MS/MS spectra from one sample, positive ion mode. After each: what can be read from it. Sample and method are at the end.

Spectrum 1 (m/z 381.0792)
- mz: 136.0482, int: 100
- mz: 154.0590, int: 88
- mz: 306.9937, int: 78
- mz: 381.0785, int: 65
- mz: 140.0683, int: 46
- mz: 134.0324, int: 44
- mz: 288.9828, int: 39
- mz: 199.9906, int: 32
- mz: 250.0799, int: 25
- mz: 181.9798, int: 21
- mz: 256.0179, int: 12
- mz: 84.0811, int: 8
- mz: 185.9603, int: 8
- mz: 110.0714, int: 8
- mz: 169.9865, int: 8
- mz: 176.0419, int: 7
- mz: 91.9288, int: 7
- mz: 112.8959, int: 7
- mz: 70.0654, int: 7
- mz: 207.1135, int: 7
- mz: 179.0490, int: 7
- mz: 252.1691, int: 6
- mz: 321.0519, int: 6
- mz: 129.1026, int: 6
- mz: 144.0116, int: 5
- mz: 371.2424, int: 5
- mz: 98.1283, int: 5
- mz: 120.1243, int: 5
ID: By mass alone: 129.1026 C6H13N2O+, 110.0714 C5H8N3+, 84.0811 C5H10N+, 70.0654 C4H8N+. Elutes at 15 s.

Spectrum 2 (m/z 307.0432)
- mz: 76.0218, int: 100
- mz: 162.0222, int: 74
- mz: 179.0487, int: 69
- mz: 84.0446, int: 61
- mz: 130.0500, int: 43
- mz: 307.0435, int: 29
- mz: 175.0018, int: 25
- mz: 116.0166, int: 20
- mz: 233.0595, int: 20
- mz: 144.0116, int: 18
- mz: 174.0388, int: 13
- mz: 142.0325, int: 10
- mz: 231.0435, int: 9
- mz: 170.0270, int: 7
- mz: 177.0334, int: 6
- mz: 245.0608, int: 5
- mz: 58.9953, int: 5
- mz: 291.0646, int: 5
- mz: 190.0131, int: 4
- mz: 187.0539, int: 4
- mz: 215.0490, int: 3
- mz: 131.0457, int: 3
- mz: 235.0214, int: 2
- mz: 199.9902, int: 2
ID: Neutral losses: C5H8O4 to 175.0018. By mass alone: 130.0500 C5H8NO3+, 84.0446 C4H6NO+. Commonly read as 84.0446 (glutamate or glutamine fragment), though other structures fit. Elutes at 16 s.

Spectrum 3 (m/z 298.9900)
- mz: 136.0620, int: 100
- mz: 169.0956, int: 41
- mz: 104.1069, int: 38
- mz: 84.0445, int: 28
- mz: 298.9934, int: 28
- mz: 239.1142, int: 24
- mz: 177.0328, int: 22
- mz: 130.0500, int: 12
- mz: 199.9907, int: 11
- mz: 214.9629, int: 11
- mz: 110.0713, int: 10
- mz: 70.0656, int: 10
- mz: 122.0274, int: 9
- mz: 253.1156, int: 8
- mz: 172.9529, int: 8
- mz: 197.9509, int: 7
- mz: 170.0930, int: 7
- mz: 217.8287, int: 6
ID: By mass alone: 84.0445 C4H6NO+, 70.0656 C4H8N+. Commonly read as 84.0445 (glutamate or glutamine fragment), though other structures fit. Elutes at 18 s.

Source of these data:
Sample origin: Mus musculus
MS platform: Q Exactive
Study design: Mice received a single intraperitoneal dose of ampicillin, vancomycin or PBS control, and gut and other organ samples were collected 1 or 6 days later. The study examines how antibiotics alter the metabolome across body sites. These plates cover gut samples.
Extract: methanol-water (1:1)
Method: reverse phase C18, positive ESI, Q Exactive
Title: ABX 3D Mouse Plates 1-16
